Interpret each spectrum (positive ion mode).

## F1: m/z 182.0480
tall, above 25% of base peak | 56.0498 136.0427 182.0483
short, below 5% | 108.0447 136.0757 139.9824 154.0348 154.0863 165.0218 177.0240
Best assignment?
Precursor loses CH2O2 to 136.0427. [M+H]+ of C5H11NO4S; probably methionine sulfone, CS(=O)(=O)CCC(N)C(=O)O or a near isomer. Confidence 0.72. Retention 243 s.
Candidates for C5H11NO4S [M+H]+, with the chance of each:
  methionine sulfone, CS(=O)(=O)CCC(N)C(=O)O, p=43%
  not listed, p=57%

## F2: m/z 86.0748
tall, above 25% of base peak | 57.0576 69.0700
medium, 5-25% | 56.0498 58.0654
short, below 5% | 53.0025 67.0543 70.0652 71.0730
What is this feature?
No confident match or formula. Retention 255 s.

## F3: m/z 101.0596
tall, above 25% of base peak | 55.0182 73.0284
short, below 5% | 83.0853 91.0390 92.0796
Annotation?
Precursor loses C2H4 to 73.0284, C2H6O to 55.0182. [M+H]+ of C5H8O2; best candidate, uncertain: Ethyl acrylate, C=CC(=O)OCC. Confidence 0.60. Retention 246 s.
Candidates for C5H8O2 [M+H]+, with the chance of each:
  Ethyl acrylate, C=CC(=O)OCC, p=60%
  not listed, p=40%

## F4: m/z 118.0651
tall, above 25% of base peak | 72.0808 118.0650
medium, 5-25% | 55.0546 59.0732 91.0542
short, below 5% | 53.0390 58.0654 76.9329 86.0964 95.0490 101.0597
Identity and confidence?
Best ion formula, uncertain: C8H8N+. Retention 253 s.

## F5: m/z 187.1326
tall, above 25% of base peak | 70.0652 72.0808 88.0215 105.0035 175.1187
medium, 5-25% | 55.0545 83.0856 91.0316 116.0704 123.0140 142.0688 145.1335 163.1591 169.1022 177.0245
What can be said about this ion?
Fragments with one fitting formula: 116.0704 C5H10NO2+, 83.0856 C6H11+, 55.0545 C4H7+. Retention 242 s.

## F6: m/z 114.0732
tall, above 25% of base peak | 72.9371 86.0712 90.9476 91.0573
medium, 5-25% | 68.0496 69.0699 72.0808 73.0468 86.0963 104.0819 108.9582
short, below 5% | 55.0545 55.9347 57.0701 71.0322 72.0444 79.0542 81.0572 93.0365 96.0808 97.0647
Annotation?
No annotation. Retention 256 s.

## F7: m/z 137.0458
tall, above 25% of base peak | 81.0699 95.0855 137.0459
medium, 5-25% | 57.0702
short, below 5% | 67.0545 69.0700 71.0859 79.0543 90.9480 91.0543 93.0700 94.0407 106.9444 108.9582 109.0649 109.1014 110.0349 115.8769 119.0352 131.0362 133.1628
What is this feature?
C5H5N4O+; most likely C5H4N4O as [M+H]+. No structure assigned. Retention 238 s.

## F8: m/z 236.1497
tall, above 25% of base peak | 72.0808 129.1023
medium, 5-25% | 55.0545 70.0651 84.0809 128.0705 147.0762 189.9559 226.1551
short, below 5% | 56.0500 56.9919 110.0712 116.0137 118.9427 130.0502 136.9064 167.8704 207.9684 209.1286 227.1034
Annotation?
Fragments with one fitting formula: 129.1023 C6H13N2O+, 72.0808 C4H10N+, 70.0651 C4H8N+. Commonly read as 70.0651 (proline immonium), though other structures fit. Candidate ion formulas, none certain: C11H18N5O+ (score 0.17, explains 52%). Retention 251 s.

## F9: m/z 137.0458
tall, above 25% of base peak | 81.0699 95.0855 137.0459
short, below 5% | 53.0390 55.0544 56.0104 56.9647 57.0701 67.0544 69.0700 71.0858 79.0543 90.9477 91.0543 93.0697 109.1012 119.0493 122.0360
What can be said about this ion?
C5H5N4O+; most likely C5H4N4O as [M+H]+. No structure assigned. Retention 246 s.

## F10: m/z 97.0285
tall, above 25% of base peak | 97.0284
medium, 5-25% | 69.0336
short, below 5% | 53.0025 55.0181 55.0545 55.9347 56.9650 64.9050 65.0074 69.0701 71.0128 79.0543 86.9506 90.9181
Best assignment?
Precursor loses CO to 69.0336. C5H5O2+; most likely C5H4O2 as [M+H]+. No structure assigned. Confidence 0.80. Retention 243 s.
Candidates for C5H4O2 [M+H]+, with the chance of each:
  4-Pyrone, O=c1ccocc1, p=7%
  4-Cyclopentene-1,3-dione, O=C1C=CC(=O)C1, p=4%
  2-Pyrone, O=c1cccco1, p=4%
  C#CC(=O)C=CO (in silico), p=3%
  not listed, p=82%

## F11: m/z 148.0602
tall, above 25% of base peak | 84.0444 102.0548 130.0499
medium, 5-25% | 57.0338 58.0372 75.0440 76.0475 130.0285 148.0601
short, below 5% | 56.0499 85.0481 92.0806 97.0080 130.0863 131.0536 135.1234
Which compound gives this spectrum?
Precursor loses H2O to 130.0499, CH2O2 to 102.0548, CH2O2 + H2O to 84.0444. Assigned ions: 130.0499 C5H8NO3+, 102.0548 C4H8NO2+, 84.0444 C4H6NO+, 57.0338 C3H5O+. [M+H]+ of C5H9NO4; probably glutamic acid, NC(CCC(=O)O)C(=O)O or a near isomer. Confidence 0.73. Retention 239 s.
Candidates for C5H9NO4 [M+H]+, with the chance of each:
  glutamic acid, NC(CCC(=O)O)C(=O)O, p=45%
  not listed, p=55%

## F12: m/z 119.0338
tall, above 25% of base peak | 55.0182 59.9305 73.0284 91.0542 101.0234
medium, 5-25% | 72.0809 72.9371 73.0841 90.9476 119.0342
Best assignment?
Precursor loses H2O to 101.0234, CH2O2 to 73.0284, CH2O2 + H2O to 55.0182. C4H7O4+; most likely C4H6O4 as [M+H]+. No structure assigned. Likely class: Carboxylic acids and derivatives. Confidence 1.00. Retention 239 s.
Candidates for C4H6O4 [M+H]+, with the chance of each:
  Succinic acid, O=C(O)CCC(=O)O, p=11%
  Methylmalonic acid, CC(C(=O)O)C(=O)O, p=4%
  not listed, p=85%

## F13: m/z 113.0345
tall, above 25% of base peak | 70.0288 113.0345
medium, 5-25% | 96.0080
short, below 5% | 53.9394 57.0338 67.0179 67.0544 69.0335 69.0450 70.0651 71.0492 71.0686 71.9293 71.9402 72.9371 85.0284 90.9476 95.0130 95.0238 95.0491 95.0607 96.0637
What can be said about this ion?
Precursor loses NH3 to 96.0080, HNCO to 70.0288. Fragment formulas: 96.0080 C4H2NO2+, 95.0238 C4H3N2O+, 70.0288 C3H4NO+, 57.0338 C3H5O+. [M+H]+ of C4H4N2O2; best candidate, uncertain: Uracil, O=c1cc[nH]c(=O)[nH]1. Confidence 0.61. Retention 238 s.
Candidates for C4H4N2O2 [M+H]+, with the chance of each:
  Uracil, O=c1cc[nH]c(=O)[nH]1, p=61%
  not listed, p=39%

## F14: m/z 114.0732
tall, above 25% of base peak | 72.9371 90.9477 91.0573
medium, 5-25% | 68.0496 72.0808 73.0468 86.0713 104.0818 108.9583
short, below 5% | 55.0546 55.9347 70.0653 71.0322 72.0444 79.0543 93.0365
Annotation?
Unknown. Retention 248 s.

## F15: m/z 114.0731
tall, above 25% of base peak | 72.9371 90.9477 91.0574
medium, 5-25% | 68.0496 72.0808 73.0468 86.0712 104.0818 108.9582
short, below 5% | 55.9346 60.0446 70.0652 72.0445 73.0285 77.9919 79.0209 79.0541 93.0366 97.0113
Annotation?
Not annotated. Retention 242 s.

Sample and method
Organism: Homo sapiens
Material: vaginal fluid
Method: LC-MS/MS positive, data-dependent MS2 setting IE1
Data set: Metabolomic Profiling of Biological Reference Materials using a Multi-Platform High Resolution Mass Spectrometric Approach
Keywords: Metabolomics, Biofluid
